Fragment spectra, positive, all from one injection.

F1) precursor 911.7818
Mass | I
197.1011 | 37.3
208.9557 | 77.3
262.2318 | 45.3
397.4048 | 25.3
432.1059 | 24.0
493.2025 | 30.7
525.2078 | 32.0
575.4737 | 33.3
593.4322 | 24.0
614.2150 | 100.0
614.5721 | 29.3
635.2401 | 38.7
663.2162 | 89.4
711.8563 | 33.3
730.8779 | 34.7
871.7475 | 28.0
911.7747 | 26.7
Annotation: Best ion formula, uncertain: C57H103N2O6+. This ion alone may not settle the call. Some main peaks are unassigned, so the spectrum may be mixed. It comes off at 476 s. Energy setting: 20.

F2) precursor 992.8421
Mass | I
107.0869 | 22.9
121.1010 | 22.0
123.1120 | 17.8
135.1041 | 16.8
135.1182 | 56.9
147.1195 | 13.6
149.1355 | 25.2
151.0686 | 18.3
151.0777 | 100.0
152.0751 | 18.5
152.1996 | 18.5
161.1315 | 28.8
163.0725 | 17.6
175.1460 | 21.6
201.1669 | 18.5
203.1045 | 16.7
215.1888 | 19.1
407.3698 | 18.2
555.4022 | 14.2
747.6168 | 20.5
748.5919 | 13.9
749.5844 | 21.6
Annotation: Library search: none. No formula scored well. Low-mass fragments fit 121.1010 C9H13+. It comes off at 556 s. Energy setting: 20.

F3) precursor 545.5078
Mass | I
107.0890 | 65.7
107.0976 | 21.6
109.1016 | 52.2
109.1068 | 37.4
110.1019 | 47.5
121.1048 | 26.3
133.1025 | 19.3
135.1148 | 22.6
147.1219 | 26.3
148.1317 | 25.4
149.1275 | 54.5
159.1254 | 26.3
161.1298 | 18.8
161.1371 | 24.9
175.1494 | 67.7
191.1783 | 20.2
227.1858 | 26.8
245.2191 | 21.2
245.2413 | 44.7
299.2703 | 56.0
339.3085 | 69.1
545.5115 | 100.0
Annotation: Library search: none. No formula scored well. Low-mass fragments fit 149.1275 C6H17N2O2+, 109.1016 C8H13+. It comes off at 571 s. Energy setting: 20.

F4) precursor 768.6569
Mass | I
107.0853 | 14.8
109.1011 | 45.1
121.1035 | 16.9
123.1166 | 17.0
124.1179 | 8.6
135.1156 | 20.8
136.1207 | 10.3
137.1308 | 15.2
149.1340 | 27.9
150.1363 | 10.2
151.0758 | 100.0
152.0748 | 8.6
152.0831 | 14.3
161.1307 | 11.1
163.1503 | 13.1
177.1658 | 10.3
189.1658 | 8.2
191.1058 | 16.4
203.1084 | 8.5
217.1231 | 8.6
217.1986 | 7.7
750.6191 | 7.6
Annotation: Likely formula C53H82O2 ([M+NH4]+, ion C53H86NO2+). Class: Prenol lipids. This scan alone may not settle the call. (p = 0.85). It comes off at 470 s. Energy setting: 20.
Chance of each structure for C53H82O2 [M+NH4]+: 0.23 plastochromanol 8, CC(C)=CCCC(C)=CCCC(C)=CCCC(C)=CCCC(C)=CCCC(C)=CCCC(C)=CCCC(C)=CCCC1(C)CCc2cc(O)c(C)c(C)c2O1; 0.10 plastoquinol-9, CC(C)=CCCC(C)=CCCC(C)=CCCC(C)=CCCC(C)=CCCC(C)=CCCC(C)=CCCC(C)=CCCC(C)=CCc1cc(O)c(C)c(C)c1O; 0.67 none of these
Peak formulas, by exact mass: 107.0853: C8H11+; 109.1011: C8H13+; 123.1166: C9H15+; 151.0758: C9H11O2+; 152.0831: C9H12O2+•; 191.1058: C12H15O2+; 217.1231: C14H17O2+

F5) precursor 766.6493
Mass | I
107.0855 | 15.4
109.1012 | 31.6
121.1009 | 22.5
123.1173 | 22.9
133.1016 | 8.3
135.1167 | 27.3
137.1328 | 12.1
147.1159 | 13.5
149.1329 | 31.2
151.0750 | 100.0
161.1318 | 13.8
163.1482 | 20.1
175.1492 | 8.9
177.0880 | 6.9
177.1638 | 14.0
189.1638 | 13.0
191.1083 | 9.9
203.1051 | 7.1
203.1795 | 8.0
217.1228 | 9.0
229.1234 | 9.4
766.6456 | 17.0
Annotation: Likely formula C53H80O2 ([M+NH4]+, ion C53H84NO2+). (p = 0.85). It comes off at 470 s. Energy setting: 20.
Chance of each structure for C53H80O2 [M+NH4]+: 0.46 Plastoquinone, CC(C)=CCCC(C)=CCCC(C)=CCCC(C)=CCCC(C)=CCCC(C)=CCCC(C)=CCCC(C)=CCCC(C)=CCC1=CC(=O)C(C)=C(C)C1=O; 0.04 CC(C)=CCCC(C)=CCCC(C)=CCCC(C)=CCCC(C)=CCCC=C(C)CCC(C)=CCCC(C)=CCCC(C)=CCC1=CC(=O)C(C)=C(C)C1=O; 0.50 none of these
Peak formulas, by exact mass: 107.0855: C8H11+; 109.1012: C8H13+; 121.1009: C9H13+; 123.1173: C9H15+; 133.1016: C10H13+; 135.1167: C10H15+; 137.1328: C10H17+; 147.1159: C11H15+; 149.1329: C11H17+; 151.0750: C9H11O2+; 161.1318: C12H17+; 163.1482: C12H19+; 175.1492: C13H19+; 177.1638: C13H21+; 189.1638: C14H21+; 203.1795: C15H23+; 217.1228: C14H17O2+; 229.1234: C15H17O2+; 766.6456: C53H84NO2+ precursor

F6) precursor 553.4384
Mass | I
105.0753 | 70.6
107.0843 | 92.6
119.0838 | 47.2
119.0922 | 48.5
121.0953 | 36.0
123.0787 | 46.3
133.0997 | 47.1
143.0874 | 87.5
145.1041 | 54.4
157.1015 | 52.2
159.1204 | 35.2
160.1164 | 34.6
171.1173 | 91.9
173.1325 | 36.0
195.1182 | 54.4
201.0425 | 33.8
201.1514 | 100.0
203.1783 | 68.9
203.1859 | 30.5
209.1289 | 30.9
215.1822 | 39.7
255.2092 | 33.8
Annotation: Best ion formula, uncertain: C40H57O+. Some main peaks are unassigned, so the spectrum may be mixed. It comes off at 457 s. Energy setting: 20.

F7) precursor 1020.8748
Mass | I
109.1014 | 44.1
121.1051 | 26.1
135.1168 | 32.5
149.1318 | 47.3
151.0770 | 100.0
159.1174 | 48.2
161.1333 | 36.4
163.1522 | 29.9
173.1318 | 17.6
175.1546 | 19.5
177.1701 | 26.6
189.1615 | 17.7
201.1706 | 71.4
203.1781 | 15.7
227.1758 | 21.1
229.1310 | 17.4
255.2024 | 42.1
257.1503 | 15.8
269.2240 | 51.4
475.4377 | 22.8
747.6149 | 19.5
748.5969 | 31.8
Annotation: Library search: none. No formula scored well. Low-mass fragments fit 161.1333 C12H17+, 159.1174 C12H15+, 135.1168 C10H15+, 109.1014 C8H13+. It comes off at 585 s. Energy setting: 20.

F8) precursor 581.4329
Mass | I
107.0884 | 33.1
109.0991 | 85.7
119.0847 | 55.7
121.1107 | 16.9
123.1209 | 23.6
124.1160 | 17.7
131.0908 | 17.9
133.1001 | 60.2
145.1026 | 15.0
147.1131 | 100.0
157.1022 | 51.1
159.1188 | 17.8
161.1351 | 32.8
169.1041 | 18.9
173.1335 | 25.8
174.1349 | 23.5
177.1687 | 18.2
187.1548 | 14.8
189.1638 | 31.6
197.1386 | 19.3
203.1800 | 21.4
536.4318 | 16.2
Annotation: Best ion formula, uncertain: C41H57O2+. This scan alone may not settle the call. Some main peaks are unassigned, so the spectrum may be mixed. It comes off at 455 s. Energy setting: 20.

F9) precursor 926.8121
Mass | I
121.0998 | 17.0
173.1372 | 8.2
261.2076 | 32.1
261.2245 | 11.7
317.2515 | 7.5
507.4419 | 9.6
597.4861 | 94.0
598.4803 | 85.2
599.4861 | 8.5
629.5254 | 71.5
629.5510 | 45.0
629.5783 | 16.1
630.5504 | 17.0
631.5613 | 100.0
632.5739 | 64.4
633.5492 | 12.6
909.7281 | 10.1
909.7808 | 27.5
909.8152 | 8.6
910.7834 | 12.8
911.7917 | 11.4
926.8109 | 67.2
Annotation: The ion is C59H108NO6+. Class: Glycerolipids. (p = 0.99). It comes off at 528 s. Energy setting: 20.
Peak formulas, by exact mass: 261.2076: C14H29O4+; 507.4419: C32H59O4+; 597.4861: C39H65O4+; 598.4803: C38H64NO4+; 629.5510: C41H73O4+; 629.5783: C41H75NO3+•; 632.5739: C41H76O4+•; 633.5492: C40H73O5+; 911.7917: C58H105NO6+•; 926.8109: C59H108NO6+ precursor

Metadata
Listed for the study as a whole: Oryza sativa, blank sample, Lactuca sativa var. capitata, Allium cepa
Acquired on: Waters Xevo G2 Q-Tof
Sample metadata: growth med: soil (promix and vermiculite); tissue: leaf, stem; organism: Helianthus annuus; cultivar: Good smile
Project: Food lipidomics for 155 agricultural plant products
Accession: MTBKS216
